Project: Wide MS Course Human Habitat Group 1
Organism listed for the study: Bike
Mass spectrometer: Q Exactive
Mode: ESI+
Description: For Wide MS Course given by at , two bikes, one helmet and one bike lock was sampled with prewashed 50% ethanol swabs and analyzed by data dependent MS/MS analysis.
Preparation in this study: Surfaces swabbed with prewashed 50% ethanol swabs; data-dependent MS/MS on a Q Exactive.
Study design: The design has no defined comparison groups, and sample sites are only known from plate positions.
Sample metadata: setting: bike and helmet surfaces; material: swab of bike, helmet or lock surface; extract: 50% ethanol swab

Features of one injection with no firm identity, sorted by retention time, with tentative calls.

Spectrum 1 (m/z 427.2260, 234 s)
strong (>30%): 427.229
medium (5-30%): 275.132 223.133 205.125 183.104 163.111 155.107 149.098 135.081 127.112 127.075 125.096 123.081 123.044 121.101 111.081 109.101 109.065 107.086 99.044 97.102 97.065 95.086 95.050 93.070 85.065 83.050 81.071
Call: Formula candidates: C21H35N2O5S+ 0.52. The first would be C21H34N2O5S as [M+H]+. If C21H35N2O5S+: assigned ions: 275.132 C13H23O4S+, 223.133 C13H19O3+, 205.125 C10H21O2S+, 163.111 C11H15O+, 155.107 C9H15O2+, 127.112 C8H15O+, 127.075 C7H11O2+, 123.044 C7H7O2+, 111.081 C7H11O+, 109.101 C8H13+, 109.065 C7H9O+, 107.086 C8H11+, 99.044 C5H7O2+, 97.102 C7H13+, 97.065 C6H9O+, 95.086 C7H11+, 95.050 C6H7O+, 93.070 C7H9+, 85.065 C5H9O+, 83.050 C5H7O+.

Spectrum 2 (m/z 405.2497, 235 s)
strong (>30%): 387.238 [C20H35O7+] 245.138 [C12H21O5+] 227.128 [C12H19O4+] 217.147 189.112 [C9H17O4+] 125.096 107.086 [C8H11+] 97.102 [C7H13+]
medium (5-30%): 388.243 369.227 [C20H33O6+] 171.102 [C9H15O3+] 167.070 [C9H11O3+] 153.091 [C9H13O2+] 143.107 [C8H15O2+] 137.060 [C8H9O2+] 135.080 123.082 111.081 [C7H11O+] 109.101 [C8H13+] 109.065 [C7H9O+] 99.044 [C5H7O2+] 95.086 [C7H11+] 95.050 [C6H7O+] 93.070 [C7H9+] 83.086 [C6H11+] 83.050 [C5H7O+] 81.070 [C6H9+] 79.055 [C6H7+]
Call: Best ion formula, uncertain: C20H37O8+.

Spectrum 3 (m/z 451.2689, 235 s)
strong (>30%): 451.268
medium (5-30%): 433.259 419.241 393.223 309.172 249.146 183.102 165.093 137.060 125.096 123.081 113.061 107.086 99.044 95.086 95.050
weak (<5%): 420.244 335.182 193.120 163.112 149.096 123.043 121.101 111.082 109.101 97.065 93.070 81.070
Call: Mass differences fit H2O to 433.259. Fragments with one fitting formula: 163.112 C11H15O+, 149.096 C10H13O+, 109.101 C8H13+, 107.086 C8H11+, 99.044 C5H7O2+, 97.065 C6H9O+, 95.086 C7H11+, 95.050 C6H7O+, 93.070 C7H9+, 81.070 C6H9+.

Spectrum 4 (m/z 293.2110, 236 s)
strong (>30%): 149.023
medium (5-30%): 293.215 [precursor] 275.205 275.168 165.091 [C10H13O2+] 159.117 [C12H15+] 155.109 151.112 [C10H15O+] 149.096 [C10H13O+] 147.117 [C11H15+] 137.096 [C9H13O+] 135.080 133.101 [C10H13+] 127.112 [C8H15O+] 125.096 125.060 [C7H9O2+] 123.081 121.103 119.086 [C9H11+] 109.101 [C8H13+] 109.065 [C7H9O+] 107.086 [C8H11+] 105.071 99.081 [C6H11O+] 99.044 [C5H7O2+] 95.086 [C7H11+] 93.070 [C7H9+] 81.070 [C6H9+]
Call: Ion formula C18H29O3+; adduct and structure open. Confidence 1.00.

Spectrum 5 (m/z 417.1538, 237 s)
strong (>30%): 181.049 [C9H9O4+] 167.070 [C9H11O3+] 125.096
medium (5-30%): 387.143 [C21H23O7+] 371.248 233.081 [C13H13O4+] 227.127 [C12H19O4+] 191.070 [C11H11O3+] 190.115 189.112 [C9H17O4+] 173.060 [C11H9O2+] 168.074 137.096 [C9H13O+] 126.100 123.081 119.086 [C9H11+] 111.081 [C7H11O+] 109.102 [C8H13+] 107.086 [C8H11+] 101.060 [C5H9O2+] 99.044 [C5H7O2+] 98.106 97.102 [C7H13+] 95.086 [C7H11+] 95.050 [C6H7O+] 93.070 [C7H9+] 83.086 [C6H11+] 81.070 [C6H9+]
Call: Likely formula C22H24O8 ([M+H]+, ion C22H25O8+). Confidence 0.72.

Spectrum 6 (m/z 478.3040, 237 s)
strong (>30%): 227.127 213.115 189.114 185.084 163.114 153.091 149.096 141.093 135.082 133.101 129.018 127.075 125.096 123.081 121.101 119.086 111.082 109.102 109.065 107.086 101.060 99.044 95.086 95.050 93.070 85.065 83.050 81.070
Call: Fragments with one fitting formula: 149.096 C10H13O+, 133.101 C10H13+, 129.018 C5H5O4+, 127.075 C7H11O2+, 119.086 C9H11+, 109.102 C8H13+, 109.065 C7H9O+, 107.086 C8H11+, 101.060 C5H9O2+, 99.044 C5H7O2+, 95.086 C7H11+, 95.050 C6H7O+, 93.070 C7H9+, 85.065 C5H9O+, 83.050 C5H7O+, 81.070 C6H9+.

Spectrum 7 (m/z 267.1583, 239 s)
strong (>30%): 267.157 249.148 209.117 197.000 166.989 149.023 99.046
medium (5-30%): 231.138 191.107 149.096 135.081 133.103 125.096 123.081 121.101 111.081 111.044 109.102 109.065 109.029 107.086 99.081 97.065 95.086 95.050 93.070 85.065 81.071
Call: Mass differences fit H2O to 249.148, 2 H2O to 231.138. Fragments with one fitting formula: 149.096 C10H13O+, 111.081 C7H11O+, 111.044 C6H7O2+, 109.102 C8H13+, 109.065 C7H9O+, 109.029 C6H5O2+, 107.086 C8H11+, 99.081 C6H11O+, 97.065 C6H9O+, 95.086 C7H11+, 95.050 C6H7O+, 93.070 C7H9+, 85.065 C5H9O+, 81.071 C6H9+.

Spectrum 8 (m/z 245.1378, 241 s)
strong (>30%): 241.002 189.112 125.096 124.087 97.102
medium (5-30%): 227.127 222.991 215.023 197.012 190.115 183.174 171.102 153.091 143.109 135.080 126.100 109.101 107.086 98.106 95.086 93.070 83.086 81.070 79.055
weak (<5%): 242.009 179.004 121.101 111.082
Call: Mass differences fit H2O to 227.127, C6H10O5 to 83.086. Formula candidates: C12H21O5+ 0.83. The first would be C12H20O5 as [M+H]+. If C12H21O5+: assigned ions: 227.127 C12H19O4+, 189.112 C9H17O4+, 171.102 C9H15O3+, 153.091 C9H13O2+, 109.101 C8H13+, 107.086 C8H11+, 97.102 C7H13+, 95.086 C7H11+, 93.070 C7H9+, 83.086 C6H11+, 81.070 C6H9+, 79.055 C6H7+. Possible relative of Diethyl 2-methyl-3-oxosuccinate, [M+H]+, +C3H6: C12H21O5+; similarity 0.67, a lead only.
